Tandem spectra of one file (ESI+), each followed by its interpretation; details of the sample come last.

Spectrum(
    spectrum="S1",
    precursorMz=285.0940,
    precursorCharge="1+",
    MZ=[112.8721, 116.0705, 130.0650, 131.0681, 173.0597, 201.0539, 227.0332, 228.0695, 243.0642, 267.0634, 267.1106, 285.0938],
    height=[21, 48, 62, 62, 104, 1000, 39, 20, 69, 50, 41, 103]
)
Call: Composition C11H18NaO7+; not identified further. Another ion of the same compound would help confirm this. RT 17.7 min.

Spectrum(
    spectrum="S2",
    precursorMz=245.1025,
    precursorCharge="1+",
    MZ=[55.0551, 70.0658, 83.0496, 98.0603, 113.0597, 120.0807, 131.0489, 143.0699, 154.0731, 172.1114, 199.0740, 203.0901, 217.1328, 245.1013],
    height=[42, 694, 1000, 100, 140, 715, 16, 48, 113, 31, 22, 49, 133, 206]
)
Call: Mass differences fit C5H8O4 to 113.0597, C6H10O5 to 83.0496. By mass alone: 120.0807 C8H10N+, 113.0597 C6H9O2+, 98.0603 C5H8NO+, 83.0496 C5H7O+, 70.0658 C4H8N+. Commonly read as 120.0807 (phenylalanine immonium), 70.0658 (proline immonium), though other structures fit. Formula candidates: C12H13N4O2+, score 0.19. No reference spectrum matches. RT 17.7 min.

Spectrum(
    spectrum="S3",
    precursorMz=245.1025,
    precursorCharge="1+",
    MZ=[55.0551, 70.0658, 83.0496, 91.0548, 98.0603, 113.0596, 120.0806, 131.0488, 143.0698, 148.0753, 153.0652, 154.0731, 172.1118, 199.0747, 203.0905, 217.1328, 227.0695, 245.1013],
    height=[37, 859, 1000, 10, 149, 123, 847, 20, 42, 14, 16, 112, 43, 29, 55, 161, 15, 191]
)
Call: Formula candidates: C12H13N4O2+, score 0.78. The first would be C12H12N4O2 as [M+H]+. If C12H13N4O2+: main product ions: 120.0806 C8H10N+, 113.0596 C6H9O2+, 98.0603 C5H8NO+, 83.0496 C5H7O+, 70.0658 C4H8N+. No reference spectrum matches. RT 17.7 min.

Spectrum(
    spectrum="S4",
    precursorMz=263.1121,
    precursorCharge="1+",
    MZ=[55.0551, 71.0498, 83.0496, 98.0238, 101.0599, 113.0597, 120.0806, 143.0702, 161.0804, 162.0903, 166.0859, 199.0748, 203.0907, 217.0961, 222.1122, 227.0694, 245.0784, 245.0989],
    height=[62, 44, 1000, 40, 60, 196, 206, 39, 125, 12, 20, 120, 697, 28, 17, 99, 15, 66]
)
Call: Mass differences fit C2H4O2 to 203.0907, C6H12O6 to 83.0496. Formula candidates: C11H19O7+, score 0.95. The first would be C11H18O7 as [M+H]+. If C11H19O7+: fragments: 203.0907 C9H15O5+, 161.0804 C7H13O4+, 113.0597 C6H9O2+, 101.0599 C5H9O2+, 83.0496 C5H7O+, 71.0498 C4H7O+, 55.0551 C4H7+. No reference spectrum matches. RT 17.7 min.

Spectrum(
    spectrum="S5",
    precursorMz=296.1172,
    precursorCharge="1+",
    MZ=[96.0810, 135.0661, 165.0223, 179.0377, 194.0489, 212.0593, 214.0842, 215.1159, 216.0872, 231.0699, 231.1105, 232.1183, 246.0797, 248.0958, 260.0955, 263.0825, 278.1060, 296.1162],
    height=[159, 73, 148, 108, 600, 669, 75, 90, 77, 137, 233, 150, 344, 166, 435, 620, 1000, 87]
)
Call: Best ion formula, uncertain: C12H18N5O2S+. Confidence 0.81. RT 17.7 min.
Assigned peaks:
- 96.0810 C6H10N+
- 135.0661 C6H7N4+
- 165.0223 C6H5N4S+
- 179.0377 C7H7N4S+
- 194.0489 C7H8N5S+
- 212.0593 C7H10N5OS+ (loss of C5H8O)
- 216.0872 C10H10N5O+ (loss of C2H8OS)
- 231.0699 C11H11N4S+ (loss of CH7NO2)
- 231.1105 C11H13N5O+•
- 232.1183 C11H14N5O+ (loss of CH4OS)
- 246.0797 C11H12N5S+ (loss of CH6O2)
- 248.0958 C11H14N5S+ (loss of CH4O2)
- 260.0955 C12H14N5S+ (loss of 2 H2O)
- 263.0825 C11H13N5OS+•
- 278.1060 C12H16N5OS+ (loss of H2O)
- 296.1162 C12H18N5O2S+ precursor

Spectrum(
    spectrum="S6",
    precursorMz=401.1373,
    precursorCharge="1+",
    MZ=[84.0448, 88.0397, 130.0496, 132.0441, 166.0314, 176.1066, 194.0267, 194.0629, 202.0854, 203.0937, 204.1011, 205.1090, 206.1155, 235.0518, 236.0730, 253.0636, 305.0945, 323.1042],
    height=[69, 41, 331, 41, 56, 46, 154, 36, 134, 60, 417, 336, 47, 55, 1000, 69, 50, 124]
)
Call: By mass alone: 130.0496 C5H8NO3+, 84.0448 C4H6NO+. Formula candidates: C17H25N2O7S+, score 0.15. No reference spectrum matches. RT 17.7 min.

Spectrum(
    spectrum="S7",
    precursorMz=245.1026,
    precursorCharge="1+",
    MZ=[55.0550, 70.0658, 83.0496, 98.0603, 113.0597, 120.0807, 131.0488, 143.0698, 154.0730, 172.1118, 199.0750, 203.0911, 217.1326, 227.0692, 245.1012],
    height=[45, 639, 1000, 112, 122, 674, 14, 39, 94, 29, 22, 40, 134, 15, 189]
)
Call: Formula candidates: C12H13N4O2+, score 0.82. The first would be C12H12N4O2 as [M+H]+. If C12H13N4O2+: fragments: 120.0807 C8H10N+, 113.0597 C6H9O2+, 98.0603 C5H8NO+, 83.0496 C5H7O+, 70.0658 C4H8N+, 55.0550 C4H7+. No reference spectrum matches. RT 17.7 min.

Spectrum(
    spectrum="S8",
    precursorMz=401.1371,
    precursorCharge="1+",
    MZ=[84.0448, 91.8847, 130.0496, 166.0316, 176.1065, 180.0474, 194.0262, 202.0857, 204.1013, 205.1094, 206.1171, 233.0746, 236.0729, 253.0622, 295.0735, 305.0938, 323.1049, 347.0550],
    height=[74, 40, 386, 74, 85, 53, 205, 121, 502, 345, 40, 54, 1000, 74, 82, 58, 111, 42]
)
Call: By mass alone: 130.0496 C5H8NO3+, 84.0448 C4H6NO+. Formula candidates: C17H25N2O7S+, score 0.10. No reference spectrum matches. RT 17.7 min.

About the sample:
Organism or sample type: Streptomyces coelicolor
Instrument: Diones UltiMate 3000
Preparation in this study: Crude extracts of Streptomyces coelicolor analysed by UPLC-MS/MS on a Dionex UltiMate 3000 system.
Data set: Streptomyces data August 2019
